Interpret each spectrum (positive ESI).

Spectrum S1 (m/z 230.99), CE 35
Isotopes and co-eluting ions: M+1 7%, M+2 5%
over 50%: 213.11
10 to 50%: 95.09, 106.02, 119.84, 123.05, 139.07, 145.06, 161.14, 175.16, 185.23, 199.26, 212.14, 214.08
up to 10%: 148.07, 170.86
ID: Best ion formula, uncertain: C6H8KO7+. This ion alone may not settle the call. Eluted at 489 s.

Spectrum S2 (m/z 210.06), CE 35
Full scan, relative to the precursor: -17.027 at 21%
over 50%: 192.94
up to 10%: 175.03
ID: Best ion formula, uncertain: C6H12NO7+. This ion alone may not settle the call. Eluted at 495 s.

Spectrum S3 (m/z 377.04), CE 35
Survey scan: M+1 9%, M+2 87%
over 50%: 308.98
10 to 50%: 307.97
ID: Reads as inorganic or metal-containing ion. This scan alone may not settle the call. Eluted at 499 s.

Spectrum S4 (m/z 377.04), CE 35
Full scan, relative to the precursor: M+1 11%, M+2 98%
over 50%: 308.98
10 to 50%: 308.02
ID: Reads as inorganic or metal-containing ion. This scan alone may not settle the call. Eluted at 497 s.

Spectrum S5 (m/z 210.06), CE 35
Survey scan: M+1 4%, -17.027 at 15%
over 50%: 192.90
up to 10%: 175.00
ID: Best ion formula, uncertain: C6H12NO7+. This ion alone may not settle the call. Eluted at 485 s.

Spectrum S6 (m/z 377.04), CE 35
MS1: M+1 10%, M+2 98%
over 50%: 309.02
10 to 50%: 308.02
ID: Reads as inorganic or metal-containing ion. This scan alone may not settle the call. Eluted at 505 s.

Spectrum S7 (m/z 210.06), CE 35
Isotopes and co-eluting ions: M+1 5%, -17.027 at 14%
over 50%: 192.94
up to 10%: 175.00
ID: Best ion formula, uncertain: C6H12NO7+. This ion alone may not settle the call. Eluted at 494 s.

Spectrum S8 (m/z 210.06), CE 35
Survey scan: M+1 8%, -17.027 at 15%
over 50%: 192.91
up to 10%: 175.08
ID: Best ion formula, uncertain: C6H12NO7+. This ion alone may not settle the call. Eluted at 487 s.

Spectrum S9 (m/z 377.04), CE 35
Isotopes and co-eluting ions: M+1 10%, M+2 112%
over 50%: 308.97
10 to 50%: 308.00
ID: Reads as inorganic or metal-containing ion. This scan alone may not settle the call. Eluted at 501 s.

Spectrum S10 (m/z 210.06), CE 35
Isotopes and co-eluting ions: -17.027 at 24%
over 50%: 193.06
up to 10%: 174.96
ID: Best ion formula, uncertain: C6H12NO7+. This ion alone may not settle the call. Eluted at 492 s.

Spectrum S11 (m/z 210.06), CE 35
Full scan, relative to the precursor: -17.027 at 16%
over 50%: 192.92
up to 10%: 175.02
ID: Best ion formula, uncertain: C6H12NO7+. This ion alone may not settle the call. Eluted at 500 s.

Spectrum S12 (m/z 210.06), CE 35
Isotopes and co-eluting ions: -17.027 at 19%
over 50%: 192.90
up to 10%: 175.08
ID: Best ion formula, uncertain: C6H12NO7+. This ion alone may not settle the call. Eluted at 497 s.

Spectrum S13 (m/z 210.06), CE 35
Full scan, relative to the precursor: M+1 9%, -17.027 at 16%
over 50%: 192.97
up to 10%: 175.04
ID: Best ion formula, uncertain: C6H12NO7+. This ion alone may not settle the call. Eluted at 489 s.

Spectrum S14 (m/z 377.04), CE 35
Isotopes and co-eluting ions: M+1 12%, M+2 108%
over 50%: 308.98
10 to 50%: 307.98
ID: Reads as inorganic or metal-containing ion. This scan alone may not settle the call. Eluted at 510 s.

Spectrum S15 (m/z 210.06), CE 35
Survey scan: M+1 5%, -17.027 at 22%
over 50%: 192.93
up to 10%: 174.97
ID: Best ion formula, uncertain: C6H12NO7+. This ion alone may not settle the call. Eluted at 482 s.

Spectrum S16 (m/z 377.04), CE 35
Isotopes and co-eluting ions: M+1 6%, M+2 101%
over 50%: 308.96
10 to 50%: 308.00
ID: Reads as inorganic or metal-containing ion. This scan alone may not settle the call. Eluted at 507 s.

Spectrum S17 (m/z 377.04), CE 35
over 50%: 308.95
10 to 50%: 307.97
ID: Reads as inorganic or metal-containing ion. This scan alone may not settle the call. Eluted at 502 s.

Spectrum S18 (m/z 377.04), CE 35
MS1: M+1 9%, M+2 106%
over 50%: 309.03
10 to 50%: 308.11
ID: Reads as inorganic or metal-containing ion. This scan alone may not settle the call. Eluted at 504 s.

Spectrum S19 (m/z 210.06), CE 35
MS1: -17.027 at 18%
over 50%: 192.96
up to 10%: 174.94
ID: Best ion formula, uncertain: C6H12NO7+. This ion alone may not settle the call. Eluted at 502 s.

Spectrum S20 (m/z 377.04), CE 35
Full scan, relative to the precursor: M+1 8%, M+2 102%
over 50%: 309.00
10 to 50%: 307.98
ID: Reads as inorganic or metal-containing ion. This scan alone may not settle the call. Eluted at 509 s.

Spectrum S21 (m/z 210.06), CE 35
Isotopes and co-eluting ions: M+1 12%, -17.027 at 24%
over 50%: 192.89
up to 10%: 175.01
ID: Best ion formula, uncertain: C6H12NO7+. This ion alone may not settle the call. Eluted at 503 s.

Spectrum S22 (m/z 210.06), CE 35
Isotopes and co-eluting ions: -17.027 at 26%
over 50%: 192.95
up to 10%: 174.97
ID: Best ion formula, uncertain: C6H12NO7+. This ion alone may not settle the call. Eluted at 490 s.

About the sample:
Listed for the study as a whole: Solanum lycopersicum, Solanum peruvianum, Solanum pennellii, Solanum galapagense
Acquired on: LTQ-FT (Thermo Fisher Scientific)
Sample metadata: organism: Solanum peruvianum; cultivar: LA0372; tissue: fruit
Project: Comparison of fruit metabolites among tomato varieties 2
